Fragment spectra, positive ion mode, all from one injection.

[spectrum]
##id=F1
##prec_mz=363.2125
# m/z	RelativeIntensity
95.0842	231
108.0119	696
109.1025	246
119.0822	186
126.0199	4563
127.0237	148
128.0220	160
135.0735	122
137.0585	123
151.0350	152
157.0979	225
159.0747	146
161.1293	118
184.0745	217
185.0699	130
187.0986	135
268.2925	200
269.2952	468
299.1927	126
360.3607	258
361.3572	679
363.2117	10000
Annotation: Ion formula C19H32NaO5+; adduct and structure open. This ion alone may not settle the call. Retention time: 6.5 min.

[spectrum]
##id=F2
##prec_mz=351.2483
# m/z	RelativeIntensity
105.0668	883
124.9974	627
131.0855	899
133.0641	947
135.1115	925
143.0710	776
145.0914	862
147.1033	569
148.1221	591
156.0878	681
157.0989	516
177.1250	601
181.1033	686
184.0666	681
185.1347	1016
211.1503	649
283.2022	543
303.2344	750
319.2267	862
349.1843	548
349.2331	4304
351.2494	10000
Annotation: Low-mass fragments fit 135.1115 C5H15N2O2+, 131.0855 C10H11+. No formula scored well. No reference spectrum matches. Retention time: 6.4 min.

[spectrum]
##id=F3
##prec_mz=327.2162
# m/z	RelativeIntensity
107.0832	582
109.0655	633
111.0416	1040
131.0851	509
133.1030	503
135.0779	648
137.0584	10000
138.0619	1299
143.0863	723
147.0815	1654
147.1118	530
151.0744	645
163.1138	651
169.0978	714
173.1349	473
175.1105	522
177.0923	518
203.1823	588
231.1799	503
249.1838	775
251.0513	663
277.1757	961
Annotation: Tentative composition C18H31O5+. Retention time: 5.8 min.
Peak formulas, by exact mass: 249.1838 C16H25O2+ loss of C2H6O3 | 177.0923 C11H13O2+ loss of C7H18O3 | 175.1105 C12H15O+ loss of C6H16O4 | 151.0744 C9H11O2+ loss of C9H20O3 | 147.0815 C10H11O+ loss of C8H20O4 | 143.0863 C11H11+ loss of C7H20O5 | 137.0584 C8H9O2+ loss of C10H22O3 | 131.0851 C10H11+ loss of C8H20O5 | 109.0655 C7H9O+

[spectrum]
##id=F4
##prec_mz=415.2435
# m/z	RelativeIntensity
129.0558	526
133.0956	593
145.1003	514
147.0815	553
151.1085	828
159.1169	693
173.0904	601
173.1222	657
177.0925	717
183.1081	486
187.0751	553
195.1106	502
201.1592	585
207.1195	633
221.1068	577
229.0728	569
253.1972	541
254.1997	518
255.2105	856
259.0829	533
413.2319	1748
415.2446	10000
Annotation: Low-mass fragments fit 159.1169 C12H15+, 133.0956 C5H13N2O2+. No formula scored well. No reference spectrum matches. Retention time: 5.1 min.

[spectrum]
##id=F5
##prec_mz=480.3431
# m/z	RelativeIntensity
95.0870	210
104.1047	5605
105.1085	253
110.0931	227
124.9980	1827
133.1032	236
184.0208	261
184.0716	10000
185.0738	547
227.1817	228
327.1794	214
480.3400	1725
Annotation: Ion C24H51NO6P+, likely [M+H]+ of C24H50NO6P; structure open. Retention time: 5.7 min.
Peak formulas, by exact mass: 480.3400 C24H51NO6P+ (precursor) | 184.0716 C5H15NO4P+ | 124.9980 C2H6O4P+

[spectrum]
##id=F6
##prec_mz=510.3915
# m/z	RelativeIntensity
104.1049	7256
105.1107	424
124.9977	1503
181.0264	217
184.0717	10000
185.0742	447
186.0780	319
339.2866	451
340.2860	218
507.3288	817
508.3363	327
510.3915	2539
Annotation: Ion C26H57NO6P+, likely [M+H]+ of C26H56NO6P; structure open. A better scan would help confirm this. Retention time: 6.6 min.
Peak formulas, by exact mass: 510.3915 C26H57NO6P+ (precursor) | 184.0717 C5H15NO4P+

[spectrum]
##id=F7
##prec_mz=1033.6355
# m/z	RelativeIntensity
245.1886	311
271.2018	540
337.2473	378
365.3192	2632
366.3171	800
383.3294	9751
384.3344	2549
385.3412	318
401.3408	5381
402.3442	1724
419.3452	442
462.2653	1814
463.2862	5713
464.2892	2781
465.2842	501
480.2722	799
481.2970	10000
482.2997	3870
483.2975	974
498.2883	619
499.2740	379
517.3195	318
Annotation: Tentative composition C54H97O14S2+. Retention time: 5.4 min.
Peak formulas, by exact mass: 383.3294 C27H43O+

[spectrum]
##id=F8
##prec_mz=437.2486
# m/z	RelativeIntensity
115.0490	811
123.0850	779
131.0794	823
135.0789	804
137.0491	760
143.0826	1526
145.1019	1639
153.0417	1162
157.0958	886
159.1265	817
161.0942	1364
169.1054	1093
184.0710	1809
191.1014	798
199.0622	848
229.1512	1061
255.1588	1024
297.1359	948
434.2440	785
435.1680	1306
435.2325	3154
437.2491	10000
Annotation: Low-mass fragments fit 115.0490 C4H7N2O2+. No formula scored well. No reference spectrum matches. Retention time: 5.2 min.

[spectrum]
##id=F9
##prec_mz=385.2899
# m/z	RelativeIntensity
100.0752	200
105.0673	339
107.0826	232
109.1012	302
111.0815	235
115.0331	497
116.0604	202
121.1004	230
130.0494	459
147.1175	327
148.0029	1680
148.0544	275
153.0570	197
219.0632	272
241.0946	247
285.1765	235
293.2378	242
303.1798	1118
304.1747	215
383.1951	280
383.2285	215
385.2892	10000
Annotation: Low-mass fragments fit 111.0815 C7H11O+, 109.1012 C8H13+. No formula scored well. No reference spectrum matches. Retention time: 6.5 min.

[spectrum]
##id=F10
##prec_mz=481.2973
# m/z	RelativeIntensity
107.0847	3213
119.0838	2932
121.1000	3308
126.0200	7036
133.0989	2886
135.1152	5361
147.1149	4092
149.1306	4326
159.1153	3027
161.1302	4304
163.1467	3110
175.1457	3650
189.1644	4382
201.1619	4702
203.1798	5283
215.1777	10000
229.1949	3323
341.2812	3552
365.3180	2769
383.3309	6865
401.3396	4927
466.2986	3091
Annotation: Tentative composition C27H45O5S+. May be an in-source fragment. Retention time: 5.4 min.
Peak formulas, by exact mass: 401.3396 C27H45O2+ loss of SO3 | 383.3309 C27H43O+ loss of H2O4S | 341.2812 C24H37O+ loss of C3H8O4S | 229.1949 C17H25+ | 215.1777 C16H23+ | 203.1798 C15H23+ | 201.1619 C15H21+ | 189.1644 C14H21+ | 163.1467 C12H19+ | 159.1153 C12H15+ | 149.1306 C11H17+ | 147.1149 C11H15+ | 135.1152 C10H15+ | 121.1000 C9H13+ | 119.0838 C9H11+ | 107.0847 C8H11+

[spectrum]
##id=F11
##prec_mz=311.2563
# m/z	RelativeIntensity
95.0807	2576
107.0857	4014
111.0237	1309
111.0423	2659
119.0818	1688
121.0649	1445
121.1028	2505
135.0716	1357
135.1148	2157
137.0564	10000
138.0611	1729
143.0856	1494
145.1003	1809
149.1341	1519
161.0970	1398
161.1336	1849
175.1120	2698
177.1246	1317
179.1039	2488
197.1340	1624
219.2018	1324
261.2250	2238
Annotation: Tentative composition C19H35O3+. This spectrum alone may not be enough to confirm it. Some main peaks are unassigned, so the spectrum may be mixed. Retention time: 5.7 min.

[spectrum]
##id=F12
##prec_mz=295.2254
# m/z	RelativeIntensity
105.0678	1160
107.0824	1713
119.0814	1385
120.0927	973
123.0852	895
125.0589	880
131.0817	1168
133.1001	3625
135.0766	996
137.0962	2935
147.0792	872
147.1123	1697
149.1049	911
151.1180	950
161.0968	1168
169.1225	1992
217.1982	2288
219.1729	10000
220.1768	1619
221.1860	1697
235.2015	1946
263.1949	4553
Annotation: Tentative composition C18H31O3+. Retention time: 5.9 min.
Peak formulas, by exact mass: 219.1729 C15H23O+ loss of C3H8O2 | 169.1225 C10H17O2+ loss of C8H14O | 161.0968 C11H13O+ loss of C7H18O2 | 147.0792 C10H11O+ loss of C8H20O2 | 137.0962 C9H13O+ loss of C9H18O2 | 133.1001 C10H13+ loss of C8H18O3 | 125.0589 C7H9O2+ loss of C11H22O
Structure candidates for C18H30O3 [M+H]+, most likely first: juvenile hormone I, CCC(=CCCC(C)=CC(=O)OC)CCC1OC1(C)CC (10%) | something else (90%)

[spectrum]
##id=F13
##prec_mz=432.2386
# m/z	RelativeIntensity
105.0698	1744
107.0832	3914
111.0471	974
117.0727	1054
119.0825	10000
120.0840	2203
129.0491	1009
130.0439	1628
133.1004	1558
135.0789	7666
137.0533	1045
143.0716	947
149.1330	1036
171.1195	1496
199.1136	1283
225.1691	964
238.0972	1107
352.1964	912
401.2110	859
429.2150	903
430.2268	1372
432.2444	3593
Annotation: Ion formula C24H34NO6+; adduct and structure open. Retention time: 5.4 min.

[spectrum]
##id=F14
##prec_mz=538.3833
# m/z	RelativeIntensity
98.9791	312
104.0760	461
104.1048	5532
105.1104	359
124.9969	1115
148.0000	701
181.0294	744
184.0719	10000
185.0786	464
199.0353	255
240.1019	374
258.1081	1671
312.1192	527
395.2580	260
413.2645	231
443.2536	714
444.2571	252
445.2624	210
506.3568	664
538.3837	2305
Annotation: Likely the lipid LPC 19:0 (C27H56NO7P, [M+H]+). Retention time: 6.1 min.
Peak formulas, by exact mass: 538.3837 C27H57NO7P+ (precursor) | 506.3568 C26H53NO6P+ loss of CH4O | 312.1192 C11H23NO7P+ | 258.1081 C8H21NO6P+ | 185.0786 C9H13O4+ | 184.0719 C5H15NO4P+

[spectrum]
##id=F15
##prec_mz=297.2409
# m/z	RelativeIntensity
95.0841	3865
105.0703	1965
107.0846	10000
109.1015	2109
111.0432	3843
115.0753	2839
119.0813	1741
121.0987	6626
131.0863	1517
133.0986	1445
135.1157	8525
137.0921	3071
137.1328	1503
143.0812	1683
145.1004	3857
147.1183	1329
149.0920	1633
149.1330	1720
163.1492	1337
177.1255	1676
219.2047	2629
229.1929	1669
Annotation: Tentative composition C18H33O3+. Retention time: 5.5 min.
Peak formulas, by exact mass: 229.1929 C17H25+ loss of CH8O3 | 163.1492 C12H19+ loss of C6H14O3 | 149.1330 C11H17+ loss of C7H16O3 | 145.1004 C11H13+ loss of C7H20O3 | 137.1328 C10H17+ loss of C8H16O3 | 135.1157 C10H15+ loss of C8H18O3 | 131.0863 C10H11+ loss of C8H22O3 | 115.0753 C6H11O2+ loss of C12H22O | 111.0432 C6H7O2+ loss of C12H26O | 109.1015 C8H13+ loss of C10H20O3 | 107.0846 C8H11+ loss of C10H22O3 | 105.0703 C8H9+ loss of C10H24O3 | 95.0841 C7H11+

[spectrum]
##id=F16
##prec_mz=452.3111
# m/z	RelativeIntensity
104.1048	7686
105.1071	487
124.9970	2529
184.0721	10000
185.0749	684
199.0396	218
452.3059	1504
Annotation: Tentative composition C22H47NO6P+. A better scan would help confirm this. Retention time: 5.3 min.

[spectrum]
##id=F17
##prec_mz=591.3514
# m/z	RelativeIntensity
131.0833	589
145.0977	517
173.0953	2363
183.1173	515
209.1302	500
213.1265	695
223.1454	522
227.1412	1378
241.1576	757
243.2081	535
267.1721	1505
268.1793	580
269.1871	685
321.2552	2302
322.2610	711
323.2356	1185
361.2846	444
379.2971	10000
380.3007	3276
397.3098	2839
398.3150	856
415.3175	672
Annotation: Tentative composition C33H51O9+. Retention time: 5.4 min.
Peak formulas, by exact mass: 415.3175 C27H43O3+ loss of C6H8O6 | 397.3098 C27H41O2+ loss of C6H10O7 | 379.2971 C27H39O+ | 323.2356 C23H31O+ | 321.2552 C24H33+ | 269.1871 C19H25O+ | 267.1721 C19H23O+ | 243.2081 C18H27+ | 241.1576 C17H21O+ | 227.1412 C16H19O+ | 213.1265 C15H17O+ | 209.1302 C16H17+ | 183.1173 C14H15+ | 173.0953 C12H13O+

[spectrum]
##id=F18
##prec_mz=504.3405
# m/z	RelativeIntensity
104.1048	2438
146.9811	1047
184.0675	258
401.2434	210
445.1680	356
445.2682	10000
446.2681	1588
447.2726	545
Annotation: A weak lead: LPC O-16:0, C24H52NO6P, [M+Na]+. Retention time: 6.1 min.
Peak formulas, by exact mass: 446.2681 C20H42NNaO6P+ loss of C4H10 | 445.2682 C21H43NaO6P+ loss of C3H9N | 146.9811 C2H5NaO4P+

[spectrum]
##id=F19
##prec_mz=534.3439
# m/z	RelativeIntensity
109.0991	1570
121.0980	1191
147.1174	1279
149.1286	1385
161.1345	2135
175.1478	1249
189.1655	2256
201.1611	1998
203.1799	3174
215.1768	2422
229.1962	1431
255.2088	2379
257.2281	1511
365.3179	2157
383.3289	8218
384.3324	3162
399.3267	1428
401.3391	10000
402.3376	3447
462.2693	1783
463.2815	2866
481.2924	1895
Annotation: Ion formula C27H52NO7S+; adduct and structure open. Retention time: 5.3 min.

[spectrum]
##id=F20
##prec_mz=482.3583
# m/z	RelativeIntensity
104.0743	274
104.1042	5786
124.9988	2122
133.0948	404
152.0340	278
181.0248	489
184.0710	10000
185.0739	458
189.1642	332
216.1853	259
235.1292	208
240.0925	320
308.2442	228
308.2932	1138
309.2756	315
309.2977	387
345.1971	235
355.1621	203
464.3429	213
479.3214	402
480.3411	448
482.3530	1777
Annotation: Ion formula C24H53NO6P+; adduct and structure open. Some main peaks are unassigned, so the spectrum may be mixed. Retention time: 6.2 min.

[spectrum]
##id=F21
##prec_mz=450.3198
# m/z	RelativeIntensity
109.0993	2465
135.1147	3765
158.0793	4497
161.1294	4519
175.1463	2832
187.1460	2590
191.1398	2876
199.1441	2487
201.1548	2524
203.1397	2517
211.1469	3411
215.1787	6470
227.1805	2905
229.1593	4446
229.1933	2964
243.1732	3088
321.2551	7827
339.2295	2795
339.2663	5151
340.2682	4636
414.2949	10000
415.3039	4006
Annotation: Ion formula C26H44NO5+; adduct and structure open. Retention time: 5.1 min.
Peak formulas, by exact mass: 339.2663 C24H35O+ loss of C2H9NO4 | 339.2295 C23H31O2+ loss of C3H13NO3 | 321.2551 C24H33+ loss of C2H11NO5 | 243.1732 C17H23O+ | 229.1933 C17H25+ | 229.1593 C16H21O+ | 227.1805 C17H23+ | 215.1787 C16H23+ | 211.1469 C16H19+ | 187.1460 C14H19+ | 175.1463 C13H19+ | 158.0793 C7H12NO3+ | 109.0993 C8H13+

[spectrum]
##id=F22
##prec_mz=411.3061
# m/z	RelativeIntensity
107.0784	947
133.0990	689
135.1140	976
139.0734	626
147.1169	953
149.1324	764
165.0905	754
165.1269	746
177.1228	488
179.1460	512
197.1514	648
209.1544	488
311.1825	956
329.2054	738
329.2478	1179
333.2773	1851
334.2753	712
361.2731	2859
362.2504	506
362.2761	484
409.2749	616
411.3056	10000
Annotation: Tentative composition C24H43O5+. This ion alone may not settle the call. Retention time: 6.7 min.
Peak formulas, by exact mass: 411.3056 C24H43O5+ (precursor) | 361.2731 C23H37O3+ loss of CH6O2 | 333.2773 C22H37O2+ loss of C2H6O3 | 329.2478 C22H33O2+ loss of C2H10O3 | 311.1825 C17H27O5+ loss of C7H16 | 209.1544 C13H21O2+ | 197.1514 C12H21O2+ | 165.1269 C11H17O+ | 165.0905 C10H13O2+ | 149.1324 C11H17+ | 147.1169 C11H15+

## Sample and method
Source given for the study: animalia
Acquired on: maXis
Preparation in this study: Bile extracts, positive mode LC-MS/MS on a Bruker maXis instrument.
Material: bile
Method: positive mode LC-MS/MS, maXis
Dataset: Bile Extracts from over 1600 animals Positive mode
